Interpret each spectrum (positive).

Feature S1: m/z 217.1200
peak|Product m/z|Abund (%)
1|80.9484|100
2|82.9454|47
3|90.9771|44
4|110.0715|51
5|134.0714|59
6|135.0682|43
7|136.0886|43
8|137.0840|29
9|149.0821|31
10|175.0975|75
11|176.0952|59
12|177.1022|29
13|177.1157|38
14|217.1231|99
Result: By mass alone: 134.0714 C7H8N3+. No formula scored well. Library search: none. Retention 7.6 min.

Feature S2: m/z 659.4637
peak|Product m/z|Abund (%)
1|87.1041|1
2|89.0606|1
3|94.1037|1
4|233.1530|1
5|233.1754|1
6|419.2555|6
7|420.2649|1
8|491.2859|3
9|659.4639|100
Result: Formula candidates: C38H63N2O7+ (71% of fragment height). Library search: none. Retention 7.1 min.

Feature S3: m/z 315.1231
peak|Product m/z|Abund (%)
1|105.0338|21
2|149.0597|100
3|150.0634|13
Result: [M+H]+ of C18H18O5; probably Diethylene glycol dibenzoate, O=C(OCCOCCOC(=O)c1ccccc1)c1ccccc1 or a near isomer. Retention 6.9 min.
Assigned peaks: 149.0597 C9H9O2+ loss of C9H10O3; 105.0338 C7H5O+
Structure candidates for C18H18O5 [M+H]+, most likely first: Diethylene glycol dibenzoate, O=C(OCCOCCOC(=O)c1ccccc1)c1ccccc1 (0.42); not listed (0.58)

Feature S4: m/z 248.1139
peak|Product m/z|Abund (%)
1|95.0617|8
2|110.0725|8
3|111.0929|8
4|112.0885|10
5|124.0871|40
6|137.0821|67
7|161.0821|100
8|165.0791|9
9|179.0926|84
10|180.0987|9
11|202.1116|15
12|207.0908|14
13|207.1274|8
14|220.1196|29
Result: Precursor loses CO to 220.1196. Formula candidates: C11H14N5O2+ (74% of fragment height). If right, neutral C11H13N5O2, [M+H]+. Assuming C11H14N5O2+: main product ions: 220.1196 C10H14N5O+, 179.0926 C8H11N4O+, 161.0821 C8H9N4+, 137.0821 C6H9N4+, 124.0871 C6H10N3+. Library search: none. Retention 6.9 min.

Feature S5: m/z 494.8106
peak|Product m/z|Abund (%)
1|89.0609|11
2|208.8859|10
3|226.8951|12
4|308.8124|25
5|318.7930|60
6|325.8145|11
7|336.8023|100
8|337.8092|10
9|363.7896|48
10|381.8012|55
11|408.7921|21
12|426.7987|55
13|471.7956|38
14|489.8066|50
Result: Likely inorganic or metal-containing ion. Retention 6.8 min.

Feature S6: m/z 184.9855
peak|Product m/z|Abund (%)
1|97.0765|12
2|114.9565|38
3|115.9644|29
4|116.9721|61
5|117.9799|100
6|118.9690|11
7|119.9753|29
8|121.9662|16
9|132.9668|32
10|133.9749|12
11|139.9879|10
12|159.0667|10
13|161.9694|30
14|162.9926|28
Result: Likely inorganic or metal-containing ion. Retention 7.1 min.

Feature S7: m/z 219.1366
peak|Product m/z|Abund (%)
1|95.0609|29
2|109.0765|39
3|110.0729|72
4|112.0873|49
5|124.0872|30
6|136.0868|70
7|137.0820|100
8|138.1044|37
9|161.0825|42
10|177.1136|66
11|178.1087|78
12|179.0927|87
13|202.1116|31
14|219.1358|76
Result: The ion is C10H15N6+. Retention 6.9 min.

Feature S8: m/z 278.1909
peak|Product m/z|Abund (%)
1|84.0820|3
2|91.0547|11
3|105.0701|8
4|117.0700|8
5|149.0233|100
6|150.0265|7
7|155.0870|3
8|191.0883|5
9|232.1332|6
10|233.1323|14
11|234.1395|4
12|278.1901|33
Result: The ion is C20H24N+. Much of the strong signal is not assigned to this ion. Retention 7.4 min.

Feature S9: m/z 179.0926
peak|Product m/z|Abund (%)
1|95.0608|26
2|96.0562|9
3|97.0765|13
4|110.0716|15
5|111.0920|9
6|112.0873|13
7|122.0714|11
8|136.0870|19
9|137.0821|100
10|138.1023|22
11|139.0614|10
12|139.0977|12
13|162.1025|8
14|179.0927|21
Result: C8H11N4O+; most likely C8H10N4O as [M+H]+. No structure assigned. Retention 6.7 min.
Assigned peaks: 179.0927 precursor; 139.0614 C5H7N4O+ loss of C3H4; 137.0821 C6H9N4+ loss of C2H2O; 136.0870 C7H10N3+ loss of HNCO; 122.0714 C6H8N3+ loss of C2H3NO; 112.0873 C5H10N3+ loss of C3HNO; 111.0920 C6H11N2+ loss of C2N2O; 110.0716 C5H8N3+ loss of C3H3NO; 97.0765 C5H9N2+ loss of C3H2N2O; 96.0562 C4H6N3+ loss of C4H5NO; 95.0608 C5H7N2+ loss of C3H4N2O

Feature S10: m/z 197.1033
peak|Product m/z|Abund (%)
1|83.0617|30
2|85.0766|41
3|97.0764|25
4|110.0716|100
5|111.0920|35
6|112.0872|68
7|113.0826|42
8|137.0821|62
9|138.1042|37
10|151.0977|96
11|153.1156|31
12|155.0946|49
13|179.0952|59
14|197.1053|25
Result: C8H13N4O2+; most likely C8H12N4O2 as [M+H]+. No structure assigned. Retention 6.9 min.
Assigned peaks: 197.1053 precursor; 151.0977 C7H11N4+ loss of CH2O2; 137.0821 C6H9N4+ loss of C2H4O2; 113.0826 C4H9N4+ loss of C4H4O2; 112.0872 C5H10N3+ loss of C3H3NO2; 111.0920 C6H11N2+ loss of C2H2N2O2; 110.0716 C5H8N3+ loss of C3H5NO2; 97.0764 C5H9N2+ loss of C3H4N2O2; 85.0766 C4H9N2+ loss of C4H4N2O2
Structure candidates for C8H12N4O2 [M+H]+, most likely first: 2-acetamido-3-(1H-imidazol-5-yl)propanamide, CC(=O)NC(Cc1cnc[nH]1)C(N)=O (0.09); N-acetyl-2-amino-3-(1H-imidazol-5-yl)propanamide, CC(=O)NC(=O)C(N)Cc1cnc[nH]1 (0.06); CC(=N)NC(Cc1cnc[nH]1)C(=O)O (in silico) (0.03); not listed (0.82)

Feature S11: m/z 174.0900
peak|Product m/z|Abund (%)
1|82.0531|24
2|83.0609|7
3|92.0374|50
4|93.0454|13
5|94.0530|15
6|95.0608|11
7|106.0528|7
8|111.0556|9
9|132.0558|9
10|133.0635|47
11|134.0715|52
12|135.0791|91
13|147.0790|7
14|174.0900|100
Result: By mass alone: 134.0715 C7H8N3+, 132.0558 C7H6N3+, 95.0608 C5H7N2+. No formula scored well. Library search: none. Retention 6.9 min.

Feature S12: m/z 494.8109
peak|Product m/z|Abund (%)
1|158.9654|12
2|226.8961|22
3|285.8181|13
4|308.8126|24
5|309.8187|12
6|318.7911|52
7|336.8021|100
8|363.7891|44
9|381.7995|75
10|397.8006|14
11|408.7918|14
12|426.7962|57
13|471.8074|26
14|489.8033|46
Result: Likely inorganic or metal-containing ion. Retention 7.2 min.

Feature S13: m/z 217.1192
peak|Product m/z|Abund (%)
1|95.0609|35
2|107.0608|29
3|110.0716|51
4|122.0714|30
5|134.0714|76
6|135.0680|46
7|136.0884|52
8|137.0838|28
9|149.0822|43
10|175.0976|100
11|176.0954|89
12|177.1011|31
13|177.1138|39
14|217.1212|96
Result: By mass alone: 149.0822 C7H9N4+, 134.0714 C7H8N3+, 122.0714 C6H8N3+, 95.0609 C5H7N2+. No formula scored well. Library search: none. Retention 7.0 min.

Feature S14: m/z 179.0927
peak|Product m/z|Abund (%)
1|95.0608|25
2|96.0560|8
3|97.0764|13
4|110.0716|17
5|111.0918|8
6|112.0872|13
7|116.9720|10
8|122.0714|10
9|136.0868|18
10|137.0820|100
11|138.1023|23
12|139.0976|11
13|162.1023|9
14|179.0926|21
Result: C8H11N4O+; most likely C8H10N4O as [M+H]+. No structure assigned. Retention 7.3 min.
Assigned peaks: 179.0926 precursor; 137.0820 C6H9N4+ loss of C2H2O; 136.0868 C7H10N3+ loss of HNCO; 122.0714 C6H8N3+ loss of C2H3NO; 112.0872 C5H10N3+ loss of C3HNO; 111.0918 C6H11N2+ loss of C2N2O; 110.0716 C5H8N3+ loss of C3H3NO; 97.0764 C5H9N2+ loss of C3H2N2O; 96.0560 C4H6N3+ loss of C4H5NO; 95.0608 C5H7N2+ loss of C3H4N2O

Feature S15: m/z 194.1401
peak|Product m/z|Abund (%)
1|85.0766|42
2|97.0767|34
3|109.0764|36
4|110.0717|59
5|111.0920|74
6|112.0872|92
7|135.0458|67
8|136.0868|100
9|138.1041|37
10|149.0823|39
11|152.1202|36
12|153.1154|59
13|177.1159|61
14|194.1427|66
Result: The ion is C9H16N5+. Retention 7.0 min.

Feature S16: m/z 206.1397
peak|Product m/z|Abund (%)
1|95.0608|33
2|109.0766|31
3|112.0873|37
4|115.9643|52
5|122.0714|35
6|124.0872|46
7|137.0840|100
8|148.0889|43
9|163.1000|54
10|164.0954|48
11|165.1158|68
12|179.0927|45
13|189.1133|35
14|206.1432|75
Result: Precursor loses NH3 to 189.1133. By mass alone: 122.0714 C6H8N3+, 109.0766 C6H9N2+, 95.0608 C5H7N2+. No formula scored well. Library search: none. Retention 6.9 min.

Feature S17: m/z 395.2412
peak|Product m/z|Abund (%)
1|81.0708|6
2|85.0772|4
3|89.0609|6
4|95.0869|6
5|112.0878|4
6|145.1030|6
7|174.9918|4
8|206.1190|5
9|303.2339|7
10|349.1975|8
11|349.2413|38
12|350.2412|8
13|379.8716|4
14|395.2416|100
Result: Best ion formula, uncertain: C20H36NaO6+. A better scan would help confirm this. Retention 7.0 min.

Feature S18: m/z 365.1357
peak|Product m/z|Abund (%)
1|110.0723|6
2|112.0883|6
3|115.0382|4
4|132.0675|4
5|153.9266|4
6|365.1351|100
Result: [M+Na]+ of C20H22O5; best candidate, uncertain: Di(propylene glycol) dibenzoate, CC(COCC(C)OC(=O)c1ccccc1)OC(=O)c1ccccc1. Class: Benzene and substituted derivatives. This ion alone may not settle the call. Retention 7.0 min.
Assigned peaks: 365.1351 precursor; 115.0382 C5H7O3+

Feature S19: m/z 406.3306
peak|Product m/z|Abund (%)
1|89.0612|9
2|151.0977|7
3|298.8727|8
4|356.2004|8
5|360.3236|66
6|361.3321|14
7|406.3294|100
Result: Best ion formula, uncertain: C23H45NNaO3+. A better scan would help confirm this. Retention 7.2 min.
Assigned peaks: 406.3294 precursor; 360.3236 C22H43NNaO+ loss of CH2O2

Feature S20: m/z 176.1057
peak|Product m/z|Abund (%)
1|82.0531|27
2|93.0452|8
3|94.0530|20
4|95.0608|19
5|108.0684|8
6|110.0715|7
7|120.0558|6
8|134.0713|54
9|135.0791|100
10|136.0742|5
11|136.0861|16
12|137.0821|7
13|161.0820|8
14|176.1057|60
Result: By mass alone: 134.0713 C7H8N3+, 120.0558 C6H6N3+. No formula scored well. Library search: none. Retention 7.3 min.

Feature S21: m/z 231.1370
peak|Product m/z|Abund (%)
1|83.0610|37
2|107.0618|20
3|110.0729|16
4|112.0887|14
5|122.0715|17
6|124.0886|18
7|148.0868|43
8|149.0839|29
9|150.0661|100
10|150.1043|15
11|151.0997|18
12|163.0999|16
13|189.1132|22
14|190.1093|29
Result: By mass alone: 148.0868 C8H10N3+, 83.0610 C4H7N2+. No formula scored well. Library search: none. Retention 6.9 min.

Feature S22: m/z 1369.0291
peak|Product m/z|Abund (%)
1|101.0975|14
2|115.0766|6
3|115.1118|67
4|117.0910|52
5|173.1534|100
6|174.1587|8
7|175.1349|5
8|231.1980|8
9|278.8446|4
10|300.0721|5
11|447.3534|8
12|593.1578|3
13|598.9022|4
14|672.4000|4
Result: By mass alone: 117.0910 C6H13O2+, 115.1118 C7H15O+. No formula scored well. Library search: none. Retention 7.2 min.

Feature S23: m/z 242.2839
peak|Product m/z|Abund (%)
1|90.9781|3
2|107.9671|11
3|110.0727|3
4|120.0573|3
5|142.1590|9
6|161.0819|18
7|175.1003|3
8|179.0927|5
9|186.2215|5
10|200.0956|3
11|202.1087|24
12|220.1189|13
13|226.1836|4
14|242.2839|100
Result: Best ion formula, uncertain: C16H36N+. Retention 7.5 min.

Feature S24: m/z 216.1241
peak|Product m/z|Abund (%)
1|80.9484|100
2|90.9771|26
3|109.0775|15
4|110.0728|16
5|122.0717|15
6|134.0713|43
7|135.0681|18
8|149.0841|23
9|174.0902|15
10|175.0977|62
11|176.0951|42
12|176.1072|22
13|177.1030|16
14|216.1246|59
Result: The ion is C11H14N5+. A better scan would help confirm this. Much of the strong signal is not assigned to this ion. Retention 7.5 min.

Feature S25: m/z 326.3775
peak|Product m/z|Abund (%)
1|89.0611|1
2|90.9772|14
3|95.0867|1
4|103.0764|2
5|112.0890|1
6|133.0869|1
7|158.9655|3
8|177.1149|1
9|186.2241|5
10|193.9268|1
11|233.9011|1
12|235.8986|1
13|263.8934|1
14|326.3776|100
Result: Best ion formula, uncertain: C22H48N+. Retention 7.1 min.

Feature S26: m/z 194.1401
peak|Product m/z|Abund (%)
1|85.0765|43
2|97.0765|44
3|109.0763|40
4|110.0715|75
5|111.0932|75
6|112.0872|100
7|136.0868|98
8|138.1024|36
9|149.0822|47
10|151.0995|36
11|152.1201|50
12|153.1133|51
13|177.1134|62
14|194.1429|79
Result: Precursor loses NH3 to 177.1134, C2H7N to 149.0822. By mass alone: 153.1133 C7H13N4+, 149.0822 C7H9N4+, 138.1024 C7H12N3+, 136.0868 C7H10N3+, 109.0763 C6H9N2+, 97.0765 C5H9N2+, 85.0765 C4H9N2+. No formula scored well. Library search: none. Retention 7.5 min.

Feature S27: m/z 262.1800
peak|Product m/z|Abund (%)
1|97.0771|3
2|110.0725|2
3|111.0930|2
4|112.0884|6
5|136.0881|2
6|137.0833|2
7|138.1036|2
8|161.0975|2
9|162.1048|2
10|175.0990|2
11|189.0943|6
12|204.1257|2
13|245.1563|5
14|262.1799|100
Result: Best ion formula, uncertain: C16H24NO2+. Retention 7.4 min.

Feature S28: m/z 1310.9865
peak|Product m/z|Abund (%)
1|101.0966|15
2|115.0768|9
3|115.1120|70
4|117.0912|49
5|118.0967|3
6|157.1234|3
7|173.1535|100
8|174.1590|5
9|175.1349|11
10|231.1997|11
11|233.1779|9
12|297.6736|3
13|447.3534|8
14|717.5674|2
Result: By mass alone: 117.0912 C6H13O2+, 115.1120 C7H15O+, 101.0966 C6H13O+. No formula scored well. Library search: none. Retention 7.0 min.

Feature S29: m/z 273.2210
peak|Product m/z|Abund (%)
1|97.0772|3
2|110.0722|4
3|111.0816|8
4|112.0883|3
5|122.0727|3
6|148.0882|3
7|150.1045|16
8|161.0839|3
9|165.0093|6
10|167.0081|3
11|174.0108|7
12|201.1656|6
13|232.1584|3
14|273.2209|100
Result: Best ion formula, uncertain: C19H29O+. A better scan would help confirm this. Retention 6.9 min.

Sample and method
Listed for the study as a whole: Homo sapiens, environmental samples
Mass spectrometer: Orbitrap (Q-Exactive)
Study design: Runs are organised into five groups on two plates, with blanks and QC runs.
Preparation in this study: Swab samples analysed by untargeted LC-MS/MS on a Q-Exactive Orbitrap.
Run details: material: swab
Accession: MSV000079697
